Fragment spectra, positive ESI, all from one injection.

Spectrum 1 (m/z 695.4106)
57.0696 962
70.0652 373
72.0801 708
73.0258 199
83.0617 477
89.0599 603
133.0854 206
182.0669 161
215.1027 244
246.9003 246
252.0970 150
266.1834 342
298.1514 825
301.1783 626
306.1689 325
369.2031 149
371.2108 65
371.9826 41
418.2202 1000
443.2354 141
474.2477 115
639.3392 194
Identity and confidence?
Fragments with one fitting formula: 89.0599 C4H9O2+, 72.0801 C4H10N+, 70.0652 C4H8N+, 57.0696 C4H9+. RT = 719 s

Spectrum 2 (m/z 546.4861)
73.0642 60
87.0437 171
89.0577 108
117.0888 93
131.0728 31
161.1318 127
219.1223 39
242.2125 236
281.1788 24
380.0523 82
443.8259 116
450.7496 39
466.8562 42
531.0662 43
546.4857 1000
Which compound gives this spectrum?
Ion formula probably C35H64NO3+. This scan alone may not settle the call. (p = 0.72). RT = 719 s.
Peak assignments: 73.0642 = C4H9O+; 87.0437 = C4H7O2+; 131.0728 = C9H9N+•; 161.1318 = C12H17+; 242.2125 = C14H28NO2+; 546.4857 = precursor

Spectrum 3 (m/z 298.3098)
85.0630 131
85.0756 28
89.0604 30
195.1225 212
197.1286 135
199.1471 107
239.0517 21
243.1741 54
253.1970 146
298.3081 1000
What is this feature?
Ion formula probably C19H40NO+. RT = 719 s

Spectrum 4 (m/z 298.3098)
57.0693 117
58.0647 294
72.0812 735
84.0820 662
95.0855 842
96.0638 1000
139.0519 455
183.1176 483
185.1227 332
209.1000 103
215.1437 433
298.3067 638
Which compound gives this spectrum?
Fragments with one fitting formula: 95.0855 C7H11+, 72.0812 C4H10N+, 58.0647 C3H8N+, 57.0693 C4H9+. RT = 720 s

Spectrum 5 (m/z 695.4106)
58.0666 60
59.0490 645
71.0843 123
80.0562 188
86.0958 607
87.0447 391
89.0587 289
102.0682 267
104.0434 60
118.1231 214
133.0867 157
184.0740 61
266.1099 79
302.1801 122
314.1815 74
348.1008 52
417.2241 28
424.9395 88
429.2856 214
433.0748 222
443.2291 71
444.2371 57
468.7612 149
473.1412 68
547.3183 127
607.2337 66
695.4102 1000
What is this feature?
Fragments with one fitting formula: 133.0867 C6H13O3+, 118.1231 C6H16NO+, 89.0587 C4H9O2+, 87.0447 C4H7O2+, 86.0958 C5H12N+, 59.0490 C3H7O+. RT = 720 s

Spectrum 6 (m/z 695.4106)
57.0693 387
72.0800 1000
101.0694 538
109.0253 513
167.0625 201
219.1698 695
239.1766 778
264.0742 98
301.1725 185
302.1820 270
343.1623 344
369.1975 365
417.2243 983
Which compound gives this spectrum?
Fragments with one fitting formula: 72.0800 C4H10N+, 57.0693 C4H9+. RT = 720 s

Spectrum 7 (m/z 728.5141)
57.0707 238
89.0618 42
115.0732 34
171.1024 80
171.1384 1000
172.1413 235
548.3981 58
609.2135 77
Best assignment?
Ion C36H74NO13+, likely [M+NH4]+ of C36H70O13; structure open. (p = 0.70). RT = 721 s.
Peak assignments: 57.0707 = C4H9+; 171.1024 = C9H15O3+; 171.1384 = C10H19O2+
Possible structures for C36H70O13 [M+NH4]+ (probability): CCCCC(CC)C(=O)OCCOCCOCCOCCOCCOCCOCCOCCOCCOCCOC(=O)C(CC)CCCC (31%); CCCCCCCC(=O)OCCOCCOCCOCCOCCOCCOCCOCCOCCOCCOC(=O)C(CC)CCCC (4%); not listed (65%)

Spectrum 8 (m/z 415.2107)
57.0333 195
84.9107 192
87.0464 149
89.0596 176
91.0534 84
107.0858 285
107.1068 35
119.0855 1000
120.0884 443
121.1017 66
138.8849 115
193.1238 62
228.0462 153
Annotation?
Ion formula probably C24H31O6+. (p = 0.84). RT = 721 s.
Peak assignments: 57.0333 = C3H5O+; 91.0534 = C7H7+; 107.0858 = C8H11+; 119.0855 = C9H11+; 121.1017 = C9H13+

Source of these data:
Species: Tolypocladium inflatum
Mass spectrometer: 6545 Q-TOF LC/MS
Preparation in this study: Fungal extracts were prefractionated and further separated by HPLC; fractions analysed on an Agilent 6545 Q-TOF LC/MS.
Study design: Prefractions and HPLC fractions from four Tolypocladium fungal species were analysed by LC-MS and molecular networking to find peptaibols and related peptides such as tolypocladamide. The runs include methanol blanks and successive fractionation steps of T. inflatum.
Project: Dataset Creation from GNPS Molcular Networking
